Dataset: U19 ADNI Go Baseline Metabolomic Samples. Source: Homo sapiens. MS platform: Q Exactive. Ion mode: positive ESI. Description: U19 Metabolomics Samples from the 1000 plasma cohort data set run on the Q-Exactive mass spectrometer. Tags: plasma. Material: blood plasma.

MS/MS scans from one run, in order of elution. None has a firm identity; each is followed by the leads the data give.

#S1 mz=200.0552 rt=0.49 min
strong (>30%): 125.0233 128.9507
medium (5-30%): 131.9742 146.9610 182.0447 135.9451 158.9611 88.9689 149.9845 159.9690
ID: Ion C8H10NO5+, likely [M+H]+ of C8H9NO5; structure open. Some main peaks are unassigned, so the spectrum may be mixed.

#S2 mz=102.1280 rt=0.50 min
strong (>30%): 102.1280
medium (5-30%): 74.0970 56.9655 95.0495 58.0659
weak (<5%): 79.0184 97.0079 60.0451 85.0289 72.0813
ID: Tentatively Triethylamine, CCN(CC)CC (C6H15N, [M+H]+).

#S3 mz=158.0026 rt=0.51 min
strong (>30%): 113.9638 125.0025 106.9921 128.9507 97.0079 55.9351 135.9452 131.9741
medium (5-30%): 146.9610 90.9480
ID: Reads as inorganic or metal-containing ion.

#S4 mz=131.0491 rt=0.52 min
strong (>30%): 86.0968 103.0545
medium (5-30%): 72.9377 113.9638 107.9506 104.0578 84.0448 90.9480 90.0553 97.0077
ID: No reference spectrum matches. No confident formula. Precursor loses CO to 103.0545. By mass alone: 103.0545 C8H7+.

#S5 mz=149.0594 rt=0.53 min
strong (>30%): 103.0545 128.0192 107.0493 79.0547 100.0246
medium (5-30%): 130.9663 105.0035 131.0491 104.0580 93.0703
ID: Ion C9H9O2+, likely [M+H]+ of C9H8O2; structure open.
Structure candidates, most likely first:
- 0.16 O=C(O)CC(O)c1ccccc1 as [M+H-H2O]+
- 0.03 3-Isochromanone, O=C1Cc2ccccc2CO1 as [M+H]+
- 0.81 something else
Peak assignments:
- m/z 79.0547 C6H7+
- m/z 93.0703 C7H9+
- m/z 103.0545 C8H7+
- m/z 107.0493 C7H7O+
- m/z 131.0491 C9H7O+

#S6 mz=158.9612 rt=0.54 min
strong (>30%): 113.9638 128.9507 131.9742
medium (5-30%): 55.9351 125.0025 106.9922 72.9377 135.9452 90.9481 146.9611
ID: Reads as inorganic or metal-containing ion.

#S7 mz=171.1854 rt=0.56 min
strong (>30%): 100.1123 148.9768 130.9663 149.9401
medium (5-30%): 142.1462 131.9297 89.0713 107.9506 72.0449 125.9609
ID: Ion C10H23N2+, likely [M+H]+ of C10H22N2; structure open. Some main peaks are unassigned, so the spectrum may be mixed.

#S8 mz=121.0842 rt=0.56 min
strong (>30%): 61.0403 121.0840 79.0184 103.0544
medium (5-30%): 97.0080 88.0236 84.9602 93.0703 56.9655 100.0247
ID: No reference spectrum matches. No confident formula.

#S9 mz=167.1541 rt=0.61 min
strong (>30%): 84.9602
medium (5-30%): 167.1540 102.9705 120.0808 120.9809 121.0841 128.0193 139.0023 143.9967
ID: Best ion formula, uncertain: C10H19N2+. The call may need more than this one scan. Some main peaks are unassigned, so the spectrum may be mixed.

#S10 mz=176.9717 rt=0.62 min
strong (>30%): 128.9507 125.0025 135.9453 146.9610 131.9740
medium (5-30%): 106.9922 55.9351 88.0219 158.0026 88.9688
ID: Reads as inorganic or metal-containing ion.

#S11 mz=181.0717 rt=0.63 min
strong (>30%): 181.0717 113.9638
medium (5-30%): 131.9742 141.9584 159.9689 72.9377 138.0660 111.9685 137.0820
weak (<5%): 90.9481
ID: The ion is C7H9N4O2+. Some main peaks are unassigned, so the spectrum may be mixed.

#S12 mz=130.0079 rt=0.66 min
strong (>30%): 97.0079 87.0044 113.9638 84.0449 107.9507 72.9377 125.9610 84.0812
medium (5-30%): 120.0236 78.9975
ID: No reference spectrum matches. No confident formula.

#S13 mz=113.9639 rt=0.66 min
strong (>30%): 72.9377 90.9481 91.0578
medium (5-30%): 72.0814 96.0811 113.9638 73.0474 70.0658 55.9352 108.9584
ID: Probably not a sample metabolite as such: iron adduct ion, FeC2H4NO+.

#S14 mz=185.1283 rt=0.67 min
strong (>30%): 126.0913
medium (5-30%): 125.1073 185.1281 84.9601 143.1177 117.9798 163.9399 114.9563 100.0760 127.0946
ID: Tentatively N-[3-(2-oxopyrrolidin-1-yl)propyl]acetamide, CC(=O)NCCCN1CCCC1=O (C9H16N2O2, [M+H]+).
Structure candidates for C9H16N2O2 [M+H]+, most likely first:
- 0.51 N-[3-(2-oxopyrrolidin-1-yl)propyl]acetamide, CC(=O)NCCCN1CCCC1=O
- 0.49 something else
Peak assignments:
- m/z 100.0760 C5H10NO+
- m/z 125.1073 C7H13N2+
- m/z 126.0913 C7H12NO+
- m/z 143.1177 C7H15N2O+
- m/z 185.1281 precursor

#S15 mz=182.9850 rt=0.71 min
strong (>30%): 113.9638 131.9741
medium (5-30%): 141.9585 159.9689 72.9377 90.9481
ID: Reads as inorganic or metal-containing ion.
